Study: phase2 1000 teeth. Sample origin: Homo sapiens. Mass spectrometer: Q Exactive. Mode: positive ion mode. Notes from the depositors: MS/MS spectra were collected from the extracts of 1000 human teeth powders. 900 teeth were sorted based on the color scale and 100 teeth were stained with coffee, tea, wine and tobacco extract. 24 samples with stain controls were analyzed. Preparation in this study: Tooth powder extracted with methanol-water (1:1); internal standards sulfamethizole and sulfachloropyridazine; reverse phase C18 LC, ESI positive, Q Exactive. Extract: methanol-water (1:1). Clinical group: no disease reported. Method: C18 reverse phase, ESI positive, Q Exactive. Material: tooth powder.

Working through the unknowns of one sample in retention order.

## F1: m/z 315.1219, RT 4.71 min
81.0700 8 C6H9+
95.0855 6 C7H11+
99.0805 3
105.0335 16 C7H5O+ benzoyl
109.1011 3
123.1168 5
149.0597 100 C9H9O2+ (piece *CCOC(=O)c1ccccc1)
279.2315 8
What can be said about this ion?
Likely Diethylene glycol dibenzoate, O=C(OCCOCCOC(=O)c1ccccc1)c1ccccc1 (C18H18O5, [M+H]+).
Structure candidates for C18H18O5 [M+H]+, most likely first: Diethylene glycol dibenzoate, O=C(OCCOCCOC(=O)c1ccccc1)c1ccccc1 (0.81); something else (0.19)

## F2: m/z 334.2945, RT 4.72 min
81.0700 59 C6H9+
83.0856 79 C6H11+
95.0855 59 C7H11+
97.1012 98 C7H13+
109.1012 50 C8H13+
111.1168 53 C8H15+
121.1011 29 C9H13+
123.1167 34 C9H15+
133.1011 32 C10H13+
147.1169 29 C11H15+
149.1324 25 C11H17+
161.1325 33 C12H17+
175.1483 28 C13H19+
179.1429 28 C12H19O+
245.2262 98 C18H29+ (loss of H11NO4)
263.2368 100 C18H31O+ (loss of H9NO3)
281.2471 90 C18H33O2+ (loss of 2 H2O + NH3)
299.2574 72 C18H35O3+ (loss of H2O + NH3)
Annotation?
Likely 9,10-Dihydroxystearic acid, CCCCCCCCC(O)C(O)CCCCCCCC(=O)O or a close isomer (C18H36O4, [M+NH4]+). Likely class: Fatty Acyls.
Structure candidates for C18H36O4 [M+NH4]+, most likely first: 9,10-Dihydroxystearic acid, CCCCCCCCC(O)C(O)CCCCCCCC(=O)O (0.47); 9,18-dihydroxyoctadecanoic acid, O=C(O)CCCCCCCC(O)CCCCCCCCCO (0.05); 10,11-dihydroxy stearic acid, CCCCCCCC(O)C(O)CCCCCCCCC(=O)O (0.04); 10,18-dihydroxyoctadecanoic acid, O=C(O)CCCCCCCCC(O)CCCCCCCCO (0.04); 8,10-dihydroxyoctadecanoic acid, CCCCCCCCC(O)CC(O)CCCCCCC(=O)O (0.03); something else (0.37)

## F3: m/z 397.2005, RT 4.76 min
81.0336 21 C5H5O+
95.0491 5 C6H7O+
113.0595 7 C6H9O2+
119.0855 100 C9H11+
133.0647 93 C9H9O+
145.1011 4
199.1115 3
What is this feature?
Composition C24H29O5+; not identified further. A better scan would help confirm this.
Structure candidates for C24H30O6 [M+H-H2O]+, most likely first: Dimethyldibenzylidene sorbitol, Cc1ccc(C2OC3COC(c4ccc(C)c(C)c4)OC3C(C(O)CO)O2)cc1C (0.17); Cc1ccc(C)c(C2OC3COC(c4cc(C)ccc4C)OC3C(C(O)CO)O2)c1 (0.06); something else (0.77)

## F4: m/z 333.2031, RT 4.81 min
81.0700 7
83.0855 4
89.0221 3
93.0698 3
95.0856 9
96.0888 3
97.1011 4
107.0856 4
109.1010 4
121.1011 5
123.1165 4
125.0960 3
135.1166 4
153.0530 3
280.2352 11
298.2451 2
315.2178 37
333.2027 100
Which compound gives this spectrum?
Composition C18H30NaO4+; not identified further. Another ion of the same compound would help confirm this.

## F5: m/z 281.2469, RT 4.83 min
81.0700 20 C6H9+
83.0857 18 C6H11+
93.0699 6 C7H9+
95.0855 21 C7H11+
97.1012 17 C7H13+
107.0855 15 C8H11+
109.1012 13 C8H13+
111.1168 8 C8H15+
119.0855 7 C9H11+
121.1012 7 C9H13+
123.1168 8 C9H15+
133.0648 100
133.1010 8 C10H13+
135.0804 14 C9H11O+
147.1167 7 C11H15+
161.1326 7
245.2263 12 C18H29+ (loss of 2 H2O)
263.2368 8 C18H31O+ (loss of H2O)
Which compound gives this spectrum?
Composition C18H33O2+; not identified further.

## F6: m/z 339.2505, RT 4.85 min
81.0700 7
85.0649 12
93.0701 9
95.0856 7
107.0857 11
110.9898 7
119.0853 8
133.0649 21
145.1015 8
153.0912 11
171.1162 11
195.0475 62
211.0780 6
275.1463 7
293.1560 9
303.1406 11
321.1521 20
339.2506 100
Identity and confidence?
Best ion formula, uncertain: C18H36NaO4+. Another ion of the same compound would help confirm this.

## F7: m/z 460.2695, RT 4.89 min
81.0700 3
95.0855 4
107.0855 11 C8H11+
119.0855 100 C9H11+
129.0545 4
133.0647 23 C9H9O+
135.0803 34 C9H11O+
147.1168 33 C11H15+
163.1117 5 C11H15O+
263.1275 4
279.2316 4
281.1379 7 C15H21O5+
415.2122 3
Identity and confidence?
Best ion formula, uncertain: C26H38NO6+. A better scan would help confirm this.

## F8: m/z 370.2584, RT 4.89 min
181.0493 5 C9H9O4+
209.1172 62 C12H17O3+
237.1122 100
269.1383 41 C14H21O5+
293.1747 28 C17H25O4+ (loss of C3H11NO)
325.2006 52 C18H29O5+ (loss of C2H7N)
Which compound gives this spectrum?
Best ion formula, uncertain: C20H36NO5+.

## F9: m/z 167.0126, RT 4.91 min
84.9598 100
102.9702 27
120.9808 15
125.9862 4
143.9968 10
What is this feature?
Reads as inorganic or metal-containing ion.

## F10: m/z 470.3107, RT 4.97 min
83.0492 10 C5H7O+
101.0596 3
107.0490 9 C7H7O+
149.0597 9 C9H9O2+
163.1116 12 C11H15O+
175.0965 100 C8H15O4+
219.1744 17 C15H23O+
267.1224 32 C14H19O5+
323.1483 58
323.1851 20 C18H27O5+
341.1593 13 C17H25O7+
379.2112 34
What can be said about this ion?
Ion C25H44NO7+, likely [M+NH4]+ of C25H40O7; structure open.
Structure candidates for C25H40O7 [M+NH4]+, most likely first: CCC(=O)OCC(CO)(CO)COC(=O)CCc1cc(C(C)(C)C)c(O)c(C(C)(C)C)c1 (in silico) (0.20); something else (0.80)

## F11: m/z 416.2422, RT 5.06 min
75.0443 3
107.0854 3
119.0855 100 C9H11+
120.0888 18
131.0702 3
133.0647 13 C9H9O+
135.0803 10 C9H11O+
265.1432 3
What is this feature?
Ion C24H34NO5+, likely [M+NH4]+ of C24H30O5; structure open. A better scan would help confirm this.

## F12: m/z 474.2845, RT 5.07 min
107.0855 12 C8H11+
111.0440 4
119.0855 31 C9H11+
121.1011 3
129.0546 5 C6H9O3+
133.1011 25 C10H13+
135.0804 41 C9H11O+
147.0651 4
159.1169 14 C12H15+
161.1325 100 C12H17+
175.1120 3
177.1274 10 C12H17O+
281.1376 3
Identity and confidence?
Ion C27H40NO6+, likely [M+NH4]+ of C27H36O6; structure open.

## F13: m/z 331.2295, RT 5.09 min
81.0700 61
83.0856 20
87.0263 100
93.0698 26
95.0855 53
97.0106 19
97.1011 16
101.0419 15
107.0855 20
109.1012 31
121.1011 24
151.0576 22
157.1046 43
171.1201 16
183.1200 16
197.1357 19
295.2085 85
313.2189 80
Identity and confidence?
Precursor loses H2O to 313.2189, 2 H2O to 295.2085. Formula candidates: C18H35O3S+, score 0.73. If C18H35O3S+: fragments: 313.2189 C18H33O2S+, 295.2085 C18H31OS+, 197.1357 C12H21S+, 183.1200 C11H19S+, 171.1201 C10H19S+, 157.1046 C9H17S+, 151.0576 C9H11S+, 121.1011 C9H13+, 109.1012 C8H13+, 107.0855 C8H11+, 101.0419 C5H9S+, 97.1011 C7H13+, 97.0106 C5H5S+, 95.0855 C7H11+, 93.0698 C7H9+, 87.0263 C4H7S+, 83.0856 C6H11+, 81.0700 C6H9+. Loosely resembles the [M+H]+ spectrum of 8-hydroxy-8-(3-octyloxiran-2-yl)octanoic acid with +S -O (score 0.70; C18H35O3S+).

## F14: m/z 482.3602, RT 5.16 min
86.0965 10 C5H12N+
104.1070 100 C5H14NO+
124.9998 6 C2H6O4P+
184.0733 14 C5H15NO4P+
185.9984 10
301.2135 5
319.2240 26
482.3604 21 C24H53NO6P+ precursor
Best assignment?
Likely the lipid LPC O-16:0 (C24H52NO6P, [M+H]+).

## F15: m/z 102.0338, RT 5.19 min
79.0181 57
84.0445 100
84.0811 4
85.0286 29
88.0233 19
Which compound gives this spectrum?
Not annotated.

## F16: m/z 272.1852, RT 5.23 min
81.0701 8 C6H9+
83.0857 100 C6H11+
85.1013 5 C6H13+
87.0441 61 C4H7O2+
95.0856 12 C7H11+
97.1010 3
109.1012 7 C8H13+
123.1170 6 C9H15+
127.1113 4 C8H15O+
169.1225 20 C10H17O2+
218.1986 5
254.2469 10
255.1589 11 C14H23O4+ (loss of NH3)
255.2317 35
272.1821 7
Identity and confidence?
Tentatively 6-(2-methylprop-2-enoyloxy)hexyl 2-methylprop-2-enoate, C=C(C)C(=O)OCCCCCCOC(=O)C(=C)C (C14H22O4, [M+NH4]+).
Structure candidates for C14H22O4 [M+NH4]+, most likely first: 6-(2-methylprop-2-enoyloxy)hexyl 2-methylprop-2-enoate, C=C(C)C(=O)OCCCCCCOC(=O)C(=C)C (0.63); 6-but-2-enoyloxyhexyl but-2-enoate, CC=CC(=O)OCCCCCCOC(=O)C=CC (0.05); something else (0.32)

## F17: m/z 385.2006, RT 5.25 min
81.0700 4
86.0966 4
95.0857 5 C7H11+
113.0599 4 C6H9O2+
119.0855 6 C9H11+
133.0648 100 C9H9O+
301.2130 3
303.2261 3
344.2251 5
Which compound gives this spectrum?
Ion C23H29O5+, likely [M+H]+ of C23H28O5; structure open.
Structure candidates for C23H28O5 [M+H]+, most likely first: Cc1ccc(C2OC(CO)C3OC(c4ccc(C)c(C)c4)OCC3O2)cc1C (0.16); 1,7-bis(3,4-dimethylphenyl)hepta-1,6-diene-2,3,4,5,6-pentol, Cc1ccc(C=C(O)C(O)C(O)C(O)C(O)=Cc2ccc(C)c(C)c2)cc1C (0.04); something else (0.80)

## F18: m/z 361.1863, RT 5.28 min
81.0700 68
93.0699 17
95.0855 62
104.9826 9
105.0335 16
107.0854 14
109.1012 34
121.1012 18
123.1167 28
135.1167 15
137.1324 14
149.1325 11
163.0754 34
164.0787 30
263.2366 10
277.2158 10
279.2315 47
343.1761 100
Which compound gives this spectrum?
Precursor loses H2O to 343.1761. Formula candidates: C18H25N4O4+, score 0.53; C17H29O8+, score 0.39. The first would be C18H24N4O4 as [M+H]+. If C18H25N4O4+: main product ions: 343.1761 C18H23N4O3+, 163.0754 C10H11O2+, 149.1325 C11H17+, 137.1324 C10H17+, 135.1167 C10H15+, 123.1167 C9H15+, 121.1012 C9H13+, 109.1012 C8H13+, 107.0854 C8H11+, 105.0335 C7H5O+, 95.0855 C7H11+, 93.0699 C7H9+, 81.0700 C6H9+.

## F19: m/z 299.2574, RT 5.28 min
81.0700 57 C6H9+
83.0856 85 C6H11+
95.0855 60 C7H11+
97.1012 100 C7H13+
107.0855 24 C8H11+
109.1012 41 C8H13+
111.1168 49 C8H15+
119.0855 26 C9H11+
121.1012 25 C9H13+
123.1168 23 C9H15+
133.1012 39 C10H13+
135.1168 23 C10H15+
147.1169 30 C11H15+
149.1325 22 C11H17+
161.1325 31 C12H17+
175.1481 23
245.2263 59 C18H29+ (loss of 3 H2O)
263.2368 50 C18H31O+ (loss of 2 H2O)
Identity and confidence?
Ion C18H35O3+, likely [M+H]+ of C18H34O3; structure open.
Structure candidates for C18H34O3 [M+H]+, most likely first: FA 18:1+1O, CCCCCCCCC1OC1CCCCCCCC(=O)O (0.31); 10-Oxooctadecanoic acid, CCCCCCCCC(=O)CCCCCCCCC(=O)O (0.05); 12-Oxooctadecanoic acid, CCCCCCC(=O)CCCCCCCCCCC(=O)O (0.04); something else (0.60)

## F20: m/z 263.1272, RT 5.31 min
81.0700 77 C6H9+
83.0493 23 C5H7O+
93.0699 20 C7H9+
95.0855 83 C7H11+
107.0855 30 C8H11+
109.1012 59 C8H13+
111.0440 39 C6H7O2+
119.0856 26 C9H11+
121.1012 28 C9H13+
123.1168 34 C9H15+
133.0648 62 C9H9O+
133.1011 34 C10H13+
135.1168 22 C10H15+
147.1167 26 C11H15+
149.1325 24 C11H17+
161.1325 28 C12H17+
175.1483 21 C13H19+ (loss of C2O4)
245.2263 100
Annotation?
Composition C15H19O4+; not identified further.

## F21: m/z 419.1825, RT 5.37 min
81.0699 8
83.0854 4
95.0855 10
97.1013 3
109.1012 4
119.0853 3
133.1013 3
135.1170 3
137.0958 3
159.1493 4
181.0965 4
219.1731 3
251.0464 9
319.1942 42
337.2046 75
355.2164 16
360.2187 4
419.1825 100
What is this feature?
Best ion formula, uncertain: C24H28NaO5+. Another ion of the same compound would help confirm this.

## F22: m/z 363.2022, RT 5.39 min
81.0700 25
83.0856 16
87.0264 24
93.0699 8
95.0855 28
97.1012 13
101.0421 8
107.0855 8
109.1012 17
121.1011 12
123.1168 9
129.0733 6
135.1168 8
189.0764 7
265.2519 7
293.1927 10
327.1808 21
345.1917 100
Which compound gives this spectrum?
Precursor loses H2O to 345.1917, 2 H2O to 327.1808. Formula candidates: C18H27N4O4+, score 0.55; C17H31O8+, score 0.41. The first would be C18H26N4O4 as [M+H]+. If C18H27N4O4+: fragments: 345.1917 C18H25N4O3+, 327.1808 C18H23N4O2+, 189.0764 C9H9N4O+, 135.1168 C10H15+, 123.1168 C9H15+, 121.1011 C9H13+, 109.1012 C8H13+, 107.0855 C8H11+, 97.1012 C7H13+, 95.0855 C7H11+, 93.0699 C7H9+, 83.0856 C6H11+, 81.0700 C6H9+.

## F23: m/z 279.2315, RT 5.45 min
81.0699 49 C6H9+
91.0541 9 C7H7+
93.0698 10 C7H9+
95.0854 55 C7H11+
99.0803 42 C6H11O+
105.0697 11 C8H9+
109.1011 24 C8H13+
119.0854 9 C9H11+
121.1010 12 C9H13+
123.1166 10 C9H15+
135.1166 11 C10H15+
147.1167 45 C11H15+
149.0232 100
163.1479 10 C12H19+
165.1272 27 C11H17O+
243.2103 12 C18H27+ (loss of 2 H2O)
261.2208 15 C18H29O+ (loss of H2O)
279.2312 47 C18H31O2+ precursor
Which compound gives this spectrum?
Composition C18H31O2+; not identified further. Likely class: Fatty Acyls.

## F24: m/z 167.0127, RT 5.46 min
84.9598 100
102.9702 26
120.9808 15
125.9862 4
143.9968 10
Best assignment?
Reads as inorganic or metal-containing ion.

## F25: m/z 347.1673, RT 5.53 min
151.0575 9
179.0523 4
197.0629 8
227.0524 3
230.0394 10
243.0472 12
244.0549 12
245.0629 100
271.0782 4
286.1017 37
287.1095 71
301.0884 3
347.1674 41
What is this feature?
Formula candidates: C20H27O3S+, score 0.32.
